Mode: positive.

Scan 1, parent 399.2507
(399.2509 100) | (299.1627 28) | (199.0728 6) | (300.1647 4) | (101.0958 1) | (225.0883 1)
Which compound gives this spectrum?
Tentatively Tri(butoxyethyl)phosphate, CCCCOCCOP(=O)(OCCOCCCC)OCCOCCCC or a related isomer (C18H39O7P, [M+H]+). Class: Organic phosphoric acids and derivatives. Observed at 755 s.
Possible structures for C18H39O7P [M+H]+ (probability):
  44% Tri(butoxyethyl)phosphate, CCCCOCCOP(=O)(OCCOCCCC)OCCOCCCC
  6% tris[1-(2-methylpropoxy)ethyl] phosphate, CC(C)COC(C)OP(=O)(OC(C)OCC(C)C)OC(C)OCC(C)C
  50% not listed
Assigned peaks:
  101.0958 C6H13O+
  199.0728 C6H16O5P+
  299.1627 C12H28O6P+
  399.2509 C18H40O7P+ (precursor)

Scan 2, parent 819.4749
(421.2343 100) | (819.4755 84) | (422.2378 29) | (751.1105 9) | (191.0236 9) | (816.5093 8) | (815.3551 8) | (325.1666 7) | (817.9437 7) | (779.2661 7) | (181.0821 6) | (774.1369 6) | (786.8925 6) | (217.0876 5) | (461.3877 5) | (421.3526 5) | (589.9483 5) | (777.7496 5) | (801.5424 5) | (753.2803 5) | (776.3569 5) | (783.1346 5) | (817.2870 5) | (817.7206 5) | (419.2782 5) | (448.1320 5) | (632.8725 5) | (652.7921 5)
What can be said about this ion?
Tentatively Tri(butoxyethyl)phosphate, CCCCOCCOP(=O)(OCCOCCCC)OCCOCCCC (C18H39O7P, [2M+Na]+). Class: Organic phosphoric acids and derivatives. Another ion of the same compound would help confirm this. Observed at 756 s.
Assigned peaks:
  325.1666 C12H32NaO4P2+
  421.3526 C23H49O6+
  819.4755 C36H78NaO14P2+ (precursor)

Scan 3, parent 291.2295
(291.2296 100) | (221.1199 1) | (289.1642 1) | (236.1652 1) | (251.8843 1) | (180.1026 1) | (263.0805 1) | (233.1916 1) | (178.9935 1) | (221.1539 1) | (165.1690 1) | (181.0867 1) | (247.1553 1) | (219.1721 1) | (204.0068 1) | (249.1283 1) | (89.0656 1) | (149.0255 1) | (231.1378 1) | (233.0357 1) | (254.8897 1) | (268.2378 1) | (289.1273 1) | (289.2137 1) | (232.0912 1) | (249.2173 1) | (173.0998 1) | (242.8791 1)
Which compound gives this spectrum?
Ion formula probably C17H32NaO2+. Another ion of the same compound would help confirm this. Observed at 759 s.

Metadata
MS platform: impact
Run type: blank
Method: RP UPLC C18, Bruker impact II qTOF
Project: qTOF data for P. camemberti grown with E. coli or P. psychrophila
Accession: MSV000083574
